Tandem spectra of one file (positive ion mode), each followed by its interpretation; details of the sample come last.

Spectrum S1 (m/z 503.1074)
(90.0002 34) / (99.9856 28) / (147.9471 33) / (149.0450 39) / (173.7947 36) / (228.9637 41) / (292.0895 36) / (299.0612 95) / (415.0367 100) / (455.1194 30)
Reads as siloxane background ion. A better scan would help confirm this. Estimated probability 0.93. It comes off at 1783 s. Energy setting: 23.

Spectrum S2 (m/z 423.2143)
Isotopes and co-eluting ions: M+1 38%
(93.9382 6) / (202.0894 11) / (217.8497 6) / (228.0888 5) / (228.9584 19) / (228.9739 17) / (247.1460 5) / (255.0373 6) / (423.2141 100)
Best ion formula, uncertain: C24H32NaO5+. Another ion of the same compound would help confirm this. It comes off at 1759 s. Energy setting: 23.

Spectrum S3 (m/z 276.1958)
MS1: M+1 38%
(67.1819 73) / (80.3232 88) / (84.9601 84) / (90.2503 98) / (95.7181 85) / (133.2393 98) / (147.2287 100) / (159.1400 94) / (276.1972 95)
Best ion formula, uncertain: C17H26NO2+. A better scan would help confirm this. Much of the strong signal is not assigned to this ion. It comes off at 1761 s. Energy setting: 23.

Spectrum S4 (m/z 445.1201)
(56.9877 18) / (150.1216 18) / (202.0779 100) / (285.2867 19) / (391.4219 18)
Reads as siloxane background ion. A better scan would help confirm this. Estimated probability 0.93. The spectrum may be mixed. It comes off at 1719 s. Energy setting: 23.

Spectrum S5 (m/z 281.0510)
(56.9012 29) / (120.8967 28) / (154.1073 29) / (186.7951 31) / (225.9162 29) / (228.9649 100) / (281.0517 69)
Reads as inorganic or metal-containing ion. Estimated probability 0.65. It comes off at 1725 s. Energy setting: 23.

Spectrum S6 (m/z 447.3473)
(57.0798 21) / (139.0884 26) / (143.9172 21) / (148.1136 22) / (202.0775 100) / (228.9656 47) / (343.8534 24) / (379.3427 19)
Best ion formula, uncertain: C28H47O4+. A better scan would help confirm this. Much of the strong signal is not assigned to this ion. It comes off at 1735 s. Energy setting: 23.

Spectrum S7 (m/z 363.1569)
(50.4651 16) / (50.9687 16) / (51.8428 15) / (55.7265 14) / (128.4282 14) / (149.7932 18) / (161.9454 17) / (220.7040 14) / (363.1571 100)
Best ion formula, uncertain: C21H24NaO4+. Another ion of the same compound would help confirm this. Much of the strong signal is not assigned to this ion. It comes off at 1744 s. Energy setting: 23.

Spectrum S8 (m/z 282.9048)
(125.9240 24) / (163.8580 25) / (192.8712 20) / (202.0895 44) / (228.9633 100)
Reads as inorganic or metal-containing ion. Estimated probability 0.65. It comes off at 1761 s. Energy setting: 23.

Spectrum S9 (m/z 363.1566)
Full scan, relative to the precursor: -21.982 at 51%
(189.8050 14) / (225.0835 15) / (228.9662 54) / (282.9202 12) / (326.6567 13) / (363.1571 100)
Best ion formula, uncertain: C21H24NaO4+. Another ion of the same compound would help confirm this. It comes off at 1707 s. Energy setting: 23.

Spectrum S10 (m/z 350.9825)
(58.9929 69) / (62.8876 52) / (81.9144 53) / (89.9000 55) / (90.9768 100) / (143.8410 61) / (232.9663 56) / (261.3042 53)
Reads as inorganic or metal-containing ion. Estimated probability 0.65. It comes off at 1730 s. Energy setting: 23.

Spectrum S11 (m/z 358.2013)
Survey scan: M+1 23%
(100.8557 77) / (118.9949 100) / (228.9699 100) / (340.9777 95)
The ion is C21H28NO4+. A better scan would help confirm this. Much of the strong signal is not assigned to this ion. It comes off at 1800 s. Energy setting: 23.

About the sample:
Sample origin: Homo sapiens
Acquired on: Thermo Orbitrap Exploris 240
Strain: HFF-hTERT fibroblasts
Material: cultured fibroblast cells
Treatment: HCMV infection (TB40/E-GFP)
Time: 48 hours post infection
Sample: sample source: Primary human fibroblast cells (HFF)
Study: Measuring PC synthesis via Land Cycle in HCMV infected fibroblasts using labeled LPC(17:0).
